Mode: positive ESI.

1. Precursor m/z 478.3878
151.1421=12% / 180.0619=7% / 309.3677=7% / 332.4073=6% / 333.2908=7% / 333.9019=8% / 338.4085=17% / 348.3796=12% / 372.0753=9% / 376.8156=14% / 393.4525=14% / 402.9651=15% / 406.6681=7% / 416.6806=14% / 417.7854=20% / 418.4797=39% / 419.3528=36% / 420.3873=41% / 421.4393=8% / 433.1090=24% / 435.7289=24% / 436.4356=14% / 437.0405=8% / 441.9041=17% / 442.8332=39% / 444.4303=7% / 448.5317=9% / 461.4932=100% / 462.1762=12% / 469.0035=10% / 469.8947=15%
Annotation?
Best ion formula, uncertain: C29H52NO4+. Retention time: 4479 s.

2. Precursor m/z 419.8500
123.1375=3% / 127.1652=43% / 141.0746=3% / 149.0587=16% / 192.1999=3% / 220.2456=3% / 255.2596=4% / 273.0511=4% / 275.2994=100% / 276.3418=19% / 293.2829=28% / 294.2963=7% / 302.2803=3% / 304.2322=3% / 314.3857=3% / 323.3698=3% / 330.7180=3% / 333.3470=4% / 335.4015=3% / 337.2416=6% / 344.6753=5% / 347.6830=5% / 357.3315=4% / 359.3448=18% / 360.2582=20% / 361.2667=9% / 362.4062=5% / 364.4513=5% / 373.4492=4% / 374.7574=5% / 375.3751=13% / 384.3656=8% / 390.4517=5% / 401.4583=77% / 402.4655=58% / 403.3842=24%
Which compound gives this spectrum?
Likely inorganic or metal-containing ion. A better scan would help confirm this. Estimated probability 0.78. Retention time: 4491 s.

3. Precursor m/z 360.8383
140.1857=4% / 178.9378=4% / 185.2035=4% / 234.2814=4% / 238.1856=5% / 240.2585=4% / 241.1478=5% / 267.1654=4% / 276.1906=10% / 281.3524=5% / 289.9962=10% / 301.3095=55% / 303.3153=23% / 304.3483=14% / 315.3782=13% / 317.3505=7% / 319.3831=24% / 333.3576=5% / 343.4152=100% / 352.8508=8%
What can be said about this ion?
Likely inorganic or metal-containing ion. A better scan would help confirm this. Estimated probability 0.78. Retention time: 4494 s.

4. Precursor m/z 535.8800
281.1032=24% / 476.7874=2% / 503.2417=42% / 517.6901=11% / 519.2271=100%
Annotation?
Likely siloxane background ion. A better scan would help confirm this. Estimated probability 0.93. Retention time: 4519 s.

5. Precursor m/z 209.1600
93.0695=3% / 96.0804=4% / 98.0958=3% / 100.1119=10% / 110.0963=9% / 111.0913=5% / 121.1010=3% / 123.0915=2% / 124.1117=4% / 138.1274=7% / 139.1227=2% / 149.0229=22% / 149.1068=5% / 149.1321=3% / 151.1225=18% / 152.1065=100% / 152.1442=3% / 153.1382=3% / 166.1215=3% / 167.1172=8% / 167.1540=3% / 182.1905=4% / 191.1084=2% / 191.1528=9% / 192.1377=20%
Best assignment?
Unknown. Retention time: 4579 s.

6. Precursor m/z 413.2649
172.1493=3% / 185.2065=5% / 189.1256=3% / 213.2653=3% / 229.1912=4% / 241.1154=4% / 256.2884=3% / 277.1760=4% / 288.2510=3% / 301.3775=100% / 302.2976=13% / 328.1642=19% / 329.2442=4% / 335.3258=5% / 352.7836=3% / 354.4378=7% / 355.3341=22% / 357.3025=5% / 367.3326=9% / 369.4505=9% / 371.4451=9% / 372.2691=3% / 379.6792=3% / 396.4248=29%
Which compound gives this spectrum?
Best ion formula, uncertain: C24H38NaO4+. Another ion of the same compound would help confirm this. Retention time: 4601 s.

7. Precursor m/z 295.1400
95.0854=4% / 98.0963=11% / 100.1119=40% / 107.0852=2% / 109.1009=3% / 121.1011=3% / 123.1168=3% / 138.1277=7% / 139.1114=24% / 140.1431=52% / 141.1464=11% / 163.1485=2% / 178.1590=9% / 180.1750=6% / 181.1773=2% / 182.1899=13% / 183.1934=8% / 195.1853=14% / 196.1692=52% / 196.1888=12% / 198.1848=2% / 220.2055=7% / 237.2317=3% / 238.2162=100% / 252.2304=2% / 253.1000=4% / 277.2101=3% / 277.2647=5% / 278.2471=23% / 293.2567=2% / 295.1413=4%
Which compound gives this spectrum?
Fragments with one fitting formula: 140.1431 C9H18N+, 139.1114 C9H15O+, 138.1277 C9H16N+, 100.1119 C6H14N+, 98.0963 C6H12N+. Retention time: 4602 s.

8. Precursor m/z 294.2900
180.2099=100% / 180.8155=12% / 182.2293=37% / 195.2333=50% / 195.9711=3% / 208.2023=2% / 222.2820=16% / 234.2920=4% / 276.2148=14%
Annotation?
Ion formula C18H36N3+; adduct and structure open. A better scan would help confirm this. Much of the strong signal is not assigned to this ion. Retention time: 4609 s.

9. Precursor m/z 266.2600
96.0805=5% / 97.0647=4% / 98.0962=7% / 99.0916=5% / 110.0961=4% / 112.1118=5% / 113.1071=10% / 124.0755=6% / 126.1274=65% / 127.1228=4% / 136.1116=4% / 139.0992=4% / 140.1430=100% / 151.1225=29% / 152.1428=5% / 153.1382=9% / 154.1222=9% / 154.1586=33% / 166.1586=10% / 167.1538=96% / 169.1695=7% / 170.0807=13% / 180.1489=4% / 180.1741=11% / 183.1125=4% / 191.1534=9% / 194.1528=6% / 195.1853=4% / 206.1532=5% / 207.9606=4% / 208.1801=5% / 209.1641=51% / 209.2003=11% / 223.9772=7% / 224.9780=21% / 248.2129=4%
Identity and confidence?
Fragments with one fitting formula: 169.1695 C10H21N2+, 167.1538 C10H19N2+, 166.1586 C11H20N+, 154.1586 C10H20N+, 153.1382 C9H17N2+, 151.1225 C9H15N2+, 140.1430 C9H18N+, 126.1274 C8H16N+, 113.1071 C6H13N2+, 112.1118 C7H14N+, 98.0962 C6H12N+. Retention time: 4617 s.

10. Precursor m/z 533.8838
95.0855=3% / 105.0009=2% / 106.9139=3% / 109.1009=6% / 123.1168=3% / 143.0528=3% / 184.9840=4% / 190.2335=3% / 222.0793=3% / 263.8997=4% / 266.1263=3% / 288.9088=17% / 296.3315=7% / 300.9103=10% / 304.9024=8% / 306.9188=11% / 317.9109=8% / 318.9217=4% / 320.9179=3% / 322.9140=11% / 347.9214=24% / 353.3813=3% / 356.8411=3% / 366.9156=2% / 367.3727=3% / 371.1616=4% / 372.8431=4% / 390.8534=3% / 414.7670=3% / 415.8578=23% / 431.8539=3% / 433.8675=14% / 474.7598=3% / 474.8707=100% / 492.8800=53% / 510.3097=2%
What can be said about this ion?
Likely inorganic or metal-containing ion. Estimated probability 0.80. Retention time: 4628 s.

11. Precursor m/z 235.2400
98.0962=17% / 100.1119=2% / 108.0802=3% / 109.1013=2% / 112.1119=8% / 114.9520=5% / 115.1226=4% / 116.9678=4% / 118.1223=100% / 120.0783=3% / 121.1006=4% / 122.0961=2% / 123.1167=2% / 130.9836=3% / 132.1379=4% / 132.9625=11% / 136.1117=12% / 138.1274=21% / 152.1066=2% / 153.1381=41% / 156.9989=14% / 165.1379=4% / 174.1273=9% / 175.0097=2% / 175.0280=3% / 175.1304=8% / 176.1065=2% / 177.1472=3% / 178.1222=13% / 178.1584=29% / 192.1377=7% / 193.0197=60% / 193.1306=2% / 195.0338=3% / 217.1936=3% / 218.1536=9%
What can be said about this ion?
The ion at 118.1223 would be the monomer if this is a proton-bound dimer. Retention time: 4655 s.

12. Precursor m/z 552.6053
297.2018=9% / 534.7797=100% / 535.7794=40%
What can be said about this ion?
Best ion formula, uncertain: C37H78NO+. Retention time: 4661 s.

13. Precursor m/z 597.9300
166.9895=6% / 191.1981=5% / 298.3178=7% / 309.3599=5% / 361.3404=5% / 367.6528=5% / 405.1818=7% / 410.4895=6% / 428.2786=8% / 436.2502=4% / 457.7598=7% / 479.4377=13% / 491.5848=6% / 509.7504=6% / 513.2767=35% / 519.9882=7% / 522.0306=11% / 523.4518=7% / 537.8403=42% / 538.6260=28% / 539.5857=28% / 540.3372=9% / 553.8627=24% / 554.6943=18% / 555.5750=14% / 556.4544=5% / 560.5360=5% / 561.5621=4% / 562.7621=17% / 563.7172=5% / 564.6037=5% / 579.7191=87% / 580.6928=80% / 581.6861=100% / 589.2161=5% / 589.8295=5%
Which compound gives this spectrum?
Likely inorganic or metal-containing ion. Estimated probability 0.65. Retention time: 4670 s.

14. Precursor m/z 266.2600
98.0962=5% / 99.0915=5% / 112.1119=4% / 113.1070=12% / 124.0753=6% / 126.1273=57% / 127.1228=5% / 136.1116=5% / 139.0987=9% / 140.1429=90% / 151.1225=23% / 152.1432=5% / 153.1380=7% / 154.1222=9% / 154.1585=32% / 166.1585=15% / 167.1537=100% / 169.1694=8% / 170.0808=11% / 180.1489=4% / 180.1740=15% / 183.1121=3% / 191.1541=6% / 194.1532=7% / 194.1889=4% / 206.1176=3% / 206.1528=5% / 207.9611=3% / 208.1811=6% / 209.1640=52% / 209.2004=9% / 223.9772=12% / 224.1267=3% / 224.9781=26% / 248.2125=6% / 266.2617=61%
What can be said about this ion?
Fragments with one fitting formula: 169.1694 C10H21N2+, 167.1537 C10H19N2+, 166.1585 C11H20N+, 154.1585 C10H20N+, 153.1380 C9H17N2+, 152.1432 C10H18N+, 151.1225 C9H15N2+, 140.1429 C9H18N+, 136.1116 C9H14N+, 127.1228 C7H15N2+, 126.1273 C8H16N+, 113.1070 C6H13N2+, 98.0962 C6H12N+. Retention time: 4708 s.

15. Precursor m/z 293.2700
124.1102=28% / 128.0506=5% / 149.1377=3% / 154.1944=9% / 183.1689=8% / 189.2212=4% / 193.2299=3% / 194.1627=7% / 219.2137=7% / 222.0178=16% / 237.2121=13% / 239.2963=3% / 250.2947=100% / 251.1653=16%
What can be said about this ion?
Ion formula C17H33N4+; adduct and structure open. A better scan would help confirm this. Much of the strong signal is not assigned to this ion. Retention time: 4727 s.

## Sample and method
Source: Homo sapiens
MS platform: LTQ Orbitrap Velos
Run details: material: primary human airway epithelial cells; time: 36 h; treatment: icMERS-CoV infection; method: lipidomics LC-MS/MS positive mode, HSS T3 column, LTQ Orbitrap Velos
Study: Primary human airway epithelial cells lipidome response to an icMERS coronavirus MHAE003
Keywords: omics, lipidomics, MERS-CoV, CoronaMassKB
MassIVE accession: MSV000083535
